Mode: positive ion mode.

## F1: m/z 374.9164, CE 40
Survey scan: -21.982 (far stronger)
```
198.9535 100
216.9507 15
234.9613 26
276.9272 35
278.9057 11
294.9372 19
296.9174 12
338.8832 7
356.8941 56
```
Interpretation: Reads as inorganic or metal-containing ion. Confidence 0.80. Elutes at 11.3 min.

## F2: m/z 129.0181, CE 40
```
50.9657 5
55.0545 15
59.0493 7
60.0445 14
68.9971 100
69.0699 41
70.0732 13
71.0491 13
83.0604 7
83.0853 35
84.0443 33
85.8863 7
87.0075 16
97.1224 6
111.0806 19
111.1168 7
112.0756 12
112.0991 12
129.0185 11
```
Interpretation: Tentative composition C5H5O4+. Possibly formed in the source. The spectrum may be mixed. Elutes at 11.4 min.

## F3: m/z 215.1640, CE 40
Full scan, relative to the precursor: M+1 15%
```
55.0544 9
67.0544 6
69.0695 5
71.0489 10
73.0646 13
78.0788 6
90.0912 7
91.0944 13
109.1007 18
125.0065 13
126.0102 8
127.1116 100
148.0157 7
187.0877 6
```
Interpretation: Ion C12H23O3+, likely [M+H]+ of C12H22O3; structure open. Confidence 0.75. Elutes at 11.3 min.
Peak assignments: 127.1116: C8H15O+ (loss of C4H8O2); 109.1007: C8H13+; 73.0646: C4H9O+; 71.0489: C4H7O+; 69.0695: C5H9+; 67.0544: C5H7+; 55.0544: C4H7+

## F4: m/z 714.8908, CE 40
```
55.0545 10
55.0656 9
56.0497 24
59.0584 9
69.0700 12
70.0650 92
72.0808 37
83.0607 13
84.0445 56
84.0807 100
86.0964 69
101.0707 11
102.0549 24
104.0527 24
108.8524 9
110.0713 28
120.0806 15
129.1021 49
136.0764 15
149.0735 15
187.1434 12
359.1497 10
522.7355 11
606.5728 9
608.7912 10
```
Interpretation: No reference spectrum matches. Formula: undetermined. Fragments with one fitting formula: 129.1021 C6H13N2O+, 120.0806 C8H10N+, 110.0713 C5H8N3+, 102.0549 C4H8NO2+, 101.0707 C4H9N2O+, 86.0964 C5H12N+, 84.0807 C5H10N+, 84.0445 C4H6NO+, 83.0607 C4H7N2+, 72.0808 C4H10N+, 70.0650 C4H8N+, 69.0700 C5H9+, 56.0497 C3H6N+, 55.0545 C4H7+. Commonly read as 110.0713 (histidine immonium), 86.0964 (leucine or isoleucine immonium), 84.0807 (lysine or pipecolate immonium), though other structures fit. Elutes at 11.4 min.

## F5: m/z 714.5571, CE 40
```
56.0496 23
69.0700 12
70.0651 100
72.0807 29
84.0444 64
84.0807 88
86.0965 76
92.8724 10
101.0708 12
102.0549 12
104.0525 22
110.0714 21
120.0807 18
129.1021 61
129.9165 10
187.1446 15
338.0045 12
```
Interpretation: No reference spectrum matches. Formula: undetermined. Fragments with one fitting formula: 129.1021 C6H13N2O+, 120.0807 C8H10N+, 110.0714 C5H8N3+, 102.0549 C4H8NO2+, 101.0708 C4H9N2O+, 86.0965 C5H12N+, 84.0807 C5H10N+, 84.0444 C4H6NO+, 72.0807 C4H10N+, 70.0651 C4H8N+, 69.0700 C5H9+, 56.0496 C3H6N+. Commonly read as 120.0807 (phenylalanine immonium), 110.0714 (histidine immonium), 86.0965 (leucine or isoleucine immonium), though other structures fit. The spectrum may be mixed. Elutes at 11.4 min.

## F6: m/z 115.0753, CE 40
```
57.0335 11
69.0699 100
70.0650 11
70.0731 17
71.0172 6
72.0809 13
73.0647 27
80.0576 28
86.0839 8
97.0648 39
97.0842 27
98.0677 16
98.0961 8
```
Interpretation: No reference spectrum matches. Formula: undetermined. Precursor loses H2O to 97.0648, CH2O2 to 69.0699. Fragments with one fitting formula: 97.0648 C6H9O+, 73.0647 C4H9O+, 70.0650 C4H8N+, 69.0699 C5H9+, 57.0335 C3H5O+. The spectrum may be mixed. Elutes at 11.4 min.

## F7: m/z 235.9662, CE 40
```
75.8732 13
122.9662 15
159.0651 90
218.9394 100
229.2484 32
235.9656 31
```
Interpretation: Reads as inorganic or metal-containing ion. A better scan would help confirm this. Confidence 0.78. Elutes at 11.3 min.

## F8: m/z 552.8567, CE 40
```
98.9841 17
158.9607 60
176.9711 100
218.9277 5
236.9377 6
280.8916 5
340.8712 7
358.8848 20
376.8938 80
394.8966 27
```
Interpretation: Reads as inorganic or metal-containing ion. Confidence 0.80. The spectrum may be mixed. Elutes at 11.4 min.

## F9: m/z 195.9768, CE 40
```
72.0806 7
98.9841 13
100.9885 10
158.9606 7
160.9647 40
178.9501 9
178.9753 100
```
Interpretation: Reads as inorganic or metal-containing ion. Confidence 0.80. The spectrum may be mixed. Elutes at 11.3 min.

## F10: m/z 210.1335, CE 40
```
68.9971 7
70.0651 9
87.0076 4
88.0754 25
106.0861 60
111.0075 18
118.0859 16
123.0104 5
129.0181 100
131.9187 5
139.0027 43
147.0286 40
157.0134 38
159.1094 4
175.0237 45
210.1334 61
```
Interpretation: Tentative composition C8H20NO5+. Some main peaks are unassigned, so the spectrum may be mixed. The spectrum may be mixed. Elutes at 11.4 min.

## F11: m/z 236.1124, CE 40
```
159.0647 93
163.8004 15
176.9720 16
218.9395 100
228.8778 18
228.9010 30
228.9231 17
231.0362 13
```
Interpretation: Composition C9H18NO6+; not identified further. Some main peaks are unassigned, so the spectrum may be mixed. Elutes at 11.3 min.

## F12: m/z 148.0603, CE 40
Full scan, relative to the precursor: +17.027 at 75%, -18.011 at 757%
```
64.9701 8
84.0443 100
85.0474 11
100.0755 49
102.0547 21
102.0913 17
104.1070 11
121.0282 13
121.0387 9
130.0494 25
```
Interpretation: [M+H]+ of C5H9NO4; best candidate, uncertain: glutamic acid, NC(CCC(=O)O)C(=O)O. Likely class: Carboxylic acids and derivatives. Confidence 0.57. Elutes at 11.4 min.
Peak assignments: 130.0494: C5H8NO3+ (loss of H2O); 102.0547: C4H8NO2+ (loss of CH2O2); 84.0443: C4H6NO+ (loss of CH2O2 + H2O)
Chance of each structure for C5H9NO4 [M+H]+: glutamic acid, NC(CCC(=O)O)C(=O)O: 0.57; something else: 0.43

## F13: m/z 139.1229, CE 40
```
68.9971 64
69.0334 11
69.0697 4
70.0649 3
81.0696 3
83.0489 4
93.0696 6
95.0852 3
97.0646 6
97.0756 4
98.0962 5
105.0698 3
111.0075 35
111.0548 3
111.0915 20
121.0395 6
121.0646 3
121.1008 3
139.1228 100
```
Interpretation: Tentative composition C8H15N2+. The spectrum may be mixed. Elutes at 11.4 min.

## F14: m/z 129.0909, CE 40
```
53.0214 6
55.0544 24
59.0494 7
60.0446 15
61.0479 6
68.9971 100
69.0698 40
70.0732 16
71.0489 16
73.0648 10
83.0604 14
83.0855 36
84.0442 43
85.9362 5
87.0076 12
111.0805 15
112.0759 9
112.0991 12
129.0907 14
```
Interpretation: Ion C7H13O2+, likely [M+H]+ of C7H12O2; structure open. The spectrum may be mixed. Elutes at 11.4 min.

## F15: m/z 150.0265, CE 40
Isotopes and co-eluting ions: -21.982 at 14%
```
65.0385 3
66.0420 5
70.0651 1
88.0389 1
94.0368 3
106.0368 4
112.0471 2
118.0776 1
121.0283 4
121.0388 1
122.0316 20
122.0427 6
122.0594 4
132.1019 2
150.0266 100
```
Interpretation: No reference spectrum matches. Formula: undetermined. Precursor loses CO to 122.0316, CO2 to 106.0368. Elutes at 11.3 min.

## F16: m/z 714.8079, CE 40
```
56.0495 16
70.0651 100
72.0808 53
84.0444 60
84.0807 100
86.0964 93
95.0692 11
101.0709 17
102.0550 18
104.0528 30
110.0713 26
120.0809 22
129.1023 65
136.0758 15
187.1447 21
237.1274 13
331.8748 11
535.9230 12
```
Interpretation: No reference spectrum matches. Formula: undetermined. Fragments with one fitting formula: 136.0758 C8H10NO+, 129.1023 C6H13N2O+, 120.0809 C8H10N+, 110.0713 C5H8N3+, 102.0550 C4H8NO2+, 101.0709 C4H9N2O+, 86.0964 C5H12N+, 84.0807 C5H10N+, 84.0444 C4H6NO+, 72.0808 C4H10N+, 70.0651 C4H8N+, 56.0495 C3H6N+. Commonly read as 136.0758 (tyrosine immonium), 120.0809 (phenylalanine immonium), 110.0713 (histidine immonium), though other structures fit. The spectrum may be mixed. Elutes at 11.3 min.

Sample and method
Instrument: Thermo Q Exactive HF-X Orbitrap
Run details: run type: pooled QC; method: data-dependent MS/MS, positive mode; material: Brain; chromatography: HILIC; SeQuant ZIC- pHILIC (150 x 2.1mm,5um)
Title: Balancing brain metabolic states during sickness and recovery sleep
